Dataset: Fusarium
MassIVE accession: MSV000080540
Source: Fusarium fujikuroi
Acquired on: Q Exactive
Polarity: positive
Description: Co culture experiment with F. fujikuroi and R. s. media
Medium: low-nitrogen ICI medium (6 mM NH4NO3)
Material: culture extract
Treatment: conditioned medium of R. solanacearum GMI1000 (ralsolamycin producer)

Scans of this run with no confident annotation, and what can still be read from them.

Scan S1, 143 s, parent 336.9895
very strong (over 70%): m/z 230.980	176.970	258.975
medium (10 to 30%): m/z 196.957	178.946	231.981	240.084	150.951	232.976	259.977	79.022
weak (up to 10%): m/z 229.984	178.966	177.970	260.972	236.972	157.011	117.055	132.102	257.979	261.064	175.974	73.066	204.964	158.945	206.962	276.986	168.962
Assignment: Reads as inorganic or metal-containing ion. (p = 0.80)

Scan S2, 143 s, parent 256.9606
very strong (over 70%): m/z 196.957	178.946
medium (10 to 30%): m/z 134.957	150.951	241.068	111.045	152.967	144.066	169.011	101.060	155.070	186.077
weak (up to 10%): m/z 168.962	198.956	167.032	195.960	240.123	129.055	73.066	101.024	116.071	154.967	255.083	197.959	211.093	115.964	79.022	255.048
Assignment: Reads as inorganic or metal-containing ion. (p = 0.80)

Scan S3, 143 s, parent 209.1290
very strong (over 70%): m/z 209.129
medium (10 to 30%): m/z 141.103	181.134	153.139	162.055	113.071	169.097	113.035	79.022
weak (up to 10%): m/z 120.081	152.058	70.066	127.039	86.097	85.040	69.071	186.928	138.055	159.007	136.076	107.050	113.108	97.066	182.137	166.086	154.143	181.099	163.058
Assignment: Ion formula probably C11H17N2O2+. This ion alone may not settle the call. (p = 0.80).
Annotated peaks: 69.071 C5H9+; 70.066 C4H8N+; 85.040 C3H5N2O+; 86.097 C5H12N+; 97.066 C6H9O+; 107.050 C7H7O+; 113.035 C4H5N2O2+ (C7H12 lost); 113.071 C5H9N2O+ (C6H8O lost); 113.108 C6H13N2+ (C5H4O2 lost); 120.081 C8H10N+ (C3H7NO2 lost); 136.076 C8H10NO+ (C3H7NO lost); 138.055 C7H8NO2+ (C4H9N lost); 141.103 C7H13N2O+ (C4H4O lost); 152.058 C7H8N2O2+•; 153.139 C9H17N2+ (C2O2 lost); 166.086 C9H12NO2+ (C2H5N lost); 169.097 C8H13N2O2+ (C3H4 lost); 181.099 C9H13N2O2+ (C2H4 lost); 181.134 C10H17N2O+ (CO lost); 209.129 C11H17N2O2+ (precursor)

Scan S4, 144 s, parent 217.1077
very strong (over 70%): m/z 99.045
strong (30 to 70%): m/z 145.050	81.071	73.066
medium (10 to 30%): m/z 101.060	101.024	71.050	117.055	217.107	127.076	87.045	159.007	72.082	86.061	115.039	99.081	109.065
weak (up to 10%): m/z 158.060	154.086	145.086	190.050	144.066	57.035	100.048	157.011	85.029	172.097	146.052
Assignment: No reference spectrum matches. No confident formula. Mass differences fit C6H10O4 to 71.050. Small ions: 144.066 C6H10NO3+, 127.076 C7H11O2+, 117.055 C5H9O3+, 115.039 C5H7O3+, 109.065 C7H9O+, 101.060 C5H9O2+, 101.024 C4H5O3+, 99.081 C6H11O+, 99.045 C5H7O2+, 87.045 C4H7O2+, 86.061 C4H8NO+, 85.029 C4H5O2+, 81.071 C6H9+, 73.066 C4H9O+.

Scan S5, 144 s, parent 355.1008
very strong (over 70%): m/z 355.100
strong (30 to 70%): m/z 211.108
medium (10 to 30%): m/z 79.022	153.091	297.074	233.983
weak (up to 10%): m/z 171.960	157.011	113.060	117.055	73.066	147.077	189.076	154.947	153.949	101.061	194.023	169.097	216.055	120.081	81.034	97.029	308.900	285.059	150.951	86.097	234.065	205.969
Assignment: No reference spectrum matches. No confident formula. Small ions: 147.077 C5H11N2O3+, 120.081 C8H10N+, 117.055 C5H9O3+, 113.060 C6H9O2+, 101.061 C5H9O2+, 97.029 C5H5O2+, 86.097 C5H12N+, 81.034 C5H5O+, 73.066 C4H9O+.

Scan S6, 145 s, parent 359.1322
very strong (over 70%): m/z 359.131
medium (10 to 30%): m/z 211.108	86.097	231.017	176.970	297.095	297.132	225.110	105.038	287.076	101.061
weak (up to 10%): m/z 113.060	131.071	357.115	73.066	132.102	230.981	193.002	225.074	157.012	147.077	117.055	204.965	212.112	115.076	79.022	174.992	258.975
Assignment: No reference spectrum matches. No confident formula. Small ions: 147.077 C5H11N2O3+, 132.102 C6H14NO2+, 131.071 C6H11O3+, 117.055 C5H9O3+, 115.076 C6H11O2+, 113.060 C6H9O2+, 101.061 C5H9O2+, 86.097 C5H12N+. Often a marker: 86.097 (leucine or isoleucine immonium); isomers are possible.

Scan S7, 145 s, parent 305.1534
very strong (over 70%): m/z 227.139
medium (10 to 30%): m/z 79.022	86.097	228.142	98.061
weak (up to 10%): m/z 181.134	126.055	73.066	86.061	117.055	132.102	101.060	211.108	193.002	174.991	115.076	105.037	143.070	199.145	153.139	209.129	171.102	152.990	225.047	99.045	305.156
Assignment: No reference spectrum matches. Ranked ion formulas (unconfirmed): C13H25N2O4S+ (score 0.20, explains 93%). Small ions: 132.102 C6H14NO2+, 126.055 C6H8NO2+, 117.055 C5H9O3+, 101.060 C5H9O2+, 98.061 C5H8NO+, 86.097 C5H12N+, 86.061 C4H8NO+, 73.066 C4H9O+. Often a marker: 86.097 (leucine or isoleucine immonium); isomers are possible.

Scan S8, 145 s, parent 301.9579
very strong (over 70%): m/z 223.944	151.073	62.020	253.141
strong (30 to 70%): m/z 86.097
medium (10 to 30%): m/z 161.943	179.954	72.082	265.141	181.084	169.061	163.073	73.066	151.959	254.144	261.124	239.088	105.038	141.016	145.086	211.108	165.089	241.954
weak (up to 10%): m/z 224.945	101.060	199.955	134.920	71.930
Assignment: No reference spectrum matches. No confident formula. Small ions: 101.060 C5H9O2+, 86.097 C5H12N+. Often a marker: 86.097 (leucine or isoleucine immonium); isomers are possible.

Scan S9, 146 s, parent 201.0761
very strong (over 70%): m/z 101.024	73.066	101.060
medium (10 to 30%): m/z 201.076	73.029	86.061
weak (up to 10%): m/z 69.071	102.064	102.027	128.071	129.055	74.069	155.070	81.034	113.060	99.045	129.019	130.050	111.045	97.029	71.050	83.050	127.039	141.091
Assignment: Ion formula probably C9H13O5+. This scan alone may not settle the call. (p = 0.79).
Annotated peaks: 69.071 C5H9+; 73.029 C3H5O2+; 73.066 C4H9O+; 101.024 C4H5O3+; 101.060 C5H9O2+; 129.055 C6H9O3+ (C3H4O2 lost); 201.076 C9H13O5+ (precursor)

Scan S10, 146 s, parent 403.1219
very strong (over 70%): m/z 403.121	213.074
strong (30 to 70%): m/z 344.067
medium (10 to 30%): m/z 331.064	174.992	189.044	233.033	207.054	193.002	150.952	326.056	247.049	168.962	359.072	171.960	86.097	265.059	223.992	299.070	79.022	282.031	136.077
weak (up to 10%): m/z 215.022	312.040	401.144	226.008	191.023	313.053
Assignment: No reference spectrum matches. No confident formula. Small ions: 136.077 C8H10NO+, 86.097 C5H12N+. Often a marker: 86.097 (leucine or isoleucine immonium); isomers are possible.

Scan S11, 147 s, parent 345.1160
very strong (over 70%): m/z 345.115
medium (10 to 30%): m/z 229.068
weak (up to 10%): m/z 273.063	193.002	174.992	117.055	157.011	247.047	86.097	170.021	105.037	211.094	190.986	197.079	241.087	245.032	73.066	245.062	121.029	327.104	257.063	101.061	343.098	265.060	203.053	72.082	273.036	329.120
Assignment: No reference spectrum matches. No confident formula. Small ions: 117.055 C5H9O3+, 101.061 C5H9O2+, 86.097 C5H12N+, 72.082 C4H10N+. Often a marker: 86.097 (leucine or isoleucine immonium); isomers are possible.

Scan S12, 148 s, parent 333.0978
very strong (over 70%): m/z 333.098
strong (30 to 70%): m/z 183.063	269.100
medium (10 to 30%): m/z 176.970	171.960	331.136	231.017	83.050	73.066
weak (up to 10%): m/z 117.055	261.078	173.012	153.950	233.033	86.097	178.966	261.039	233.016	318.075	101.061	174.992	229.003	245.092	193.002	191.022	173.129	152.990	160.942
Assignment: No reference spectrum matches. No confident formula. Small ions: 117.055 C5H9O3+, 101.061 C5H9O2+, 86.097 C5H12N+, 83.050 C5H7O+. Often a marker: 86.097 (leucine or isoleucine immonium); isomers are possible.

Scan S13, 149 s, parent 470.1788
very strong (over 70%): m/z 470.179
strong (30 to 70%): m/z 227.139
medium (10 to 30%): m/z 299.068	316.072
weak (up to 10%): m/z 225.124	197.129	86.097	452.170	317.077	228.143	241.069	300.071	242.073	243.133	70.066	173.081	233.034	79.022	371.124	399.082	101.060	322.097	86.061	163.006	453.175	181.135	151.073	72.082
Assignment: Ion formula C23H29NNaO8+; adduct and structure open. This ion alone may not settle the call.

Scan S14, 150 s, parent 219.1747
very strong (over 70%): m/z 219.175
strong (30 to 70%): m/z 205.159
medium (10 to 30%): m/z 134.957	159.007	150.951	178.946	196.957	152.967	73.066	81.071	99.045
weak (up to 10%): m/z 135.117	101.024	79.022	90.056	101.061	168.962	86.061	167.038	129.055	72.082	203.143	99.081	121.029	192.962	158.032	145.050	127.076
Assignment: Ion formula probably C15H23O+. This scan alone may not settle the call.

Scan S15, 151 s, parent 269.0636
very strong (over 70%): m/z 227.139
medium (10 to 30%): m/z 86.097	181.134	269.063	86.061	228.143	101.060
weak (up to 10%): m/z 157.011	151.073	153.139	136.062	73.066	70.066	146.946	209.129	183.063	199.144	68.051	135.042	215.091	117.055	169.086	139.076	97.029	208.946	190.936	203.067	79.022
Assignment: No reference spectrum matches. No confident formula. Small ions: 101.060 C5H9O2+, 86.061 C4H8NO+.

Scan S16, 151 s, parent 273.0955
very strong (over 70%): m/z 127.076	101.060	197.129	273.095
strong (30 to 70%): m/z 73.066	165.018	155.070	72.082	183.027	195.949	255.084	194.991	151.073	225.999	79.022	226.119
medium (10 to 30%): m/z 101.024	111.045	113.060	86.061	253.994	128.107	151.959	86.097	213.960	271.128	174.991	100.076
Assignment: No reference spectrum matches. No confident formula. Small ions: 127.076 C7H11O2+, 113.060 C6H9O2+, 111.045 C6H7O2+, 101.060 C5H9O2+, 101.024 C4H5O3+, 100.076 C5H10NO+, 86.097 C5H12N+, 86.061 C4H8NO+, 73.066 C4H9O+. Often a marker: 86.097 (leucine or isoleucine immonium); isomers are possible.

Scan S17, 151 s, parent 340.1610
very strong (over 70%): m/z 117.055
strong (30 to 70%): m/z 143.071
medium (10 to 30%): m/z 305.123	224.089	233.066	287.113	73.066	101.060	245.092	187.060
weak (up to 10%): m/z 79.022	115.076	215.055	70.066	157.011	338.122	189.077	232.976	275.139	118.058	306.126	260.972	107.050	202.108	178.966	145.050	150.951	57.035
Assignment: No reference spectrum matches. Ranked ion formulas (unconfirmed): C13H26NO9+ (score 0.10, explains 57%). Small ions: 143.071 C7H11O3+, 117.055 C5H9O3+, 115.076 C6H11O2+, 101.060 C5H9O2+.

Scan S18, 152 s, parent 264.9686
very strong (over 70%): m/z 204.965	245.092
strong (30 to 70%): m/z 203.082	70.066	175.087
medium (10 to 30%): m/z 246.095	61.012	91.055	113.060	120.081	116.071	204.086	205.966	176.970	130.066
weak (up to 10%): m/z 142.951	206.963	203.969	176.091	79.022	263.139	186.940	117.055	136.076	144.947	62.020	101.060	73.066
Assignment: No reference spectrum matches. No confident formula.

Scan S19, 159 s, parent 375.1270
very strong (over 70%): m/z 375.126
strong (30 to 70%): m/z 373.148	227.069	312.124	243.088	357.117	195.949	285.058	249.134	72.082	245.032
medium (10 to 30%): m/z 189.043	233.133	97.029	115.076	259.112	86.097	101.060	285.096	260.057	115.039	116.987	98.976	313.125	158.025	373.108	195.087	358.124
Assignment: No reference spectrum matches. No confident formula. Mass differences fit H2O to 357.117. Small ions: 115.076 C6H11O2+, 115.039 C5H7O3+, 101.060 C5H9O2+, 97.029 C5H5O2+, 86.097 C5H12N+, 72.082 C4H10N+. Often a marker: 86.097 (leucine or isoleucine immonium); isomers are possible.
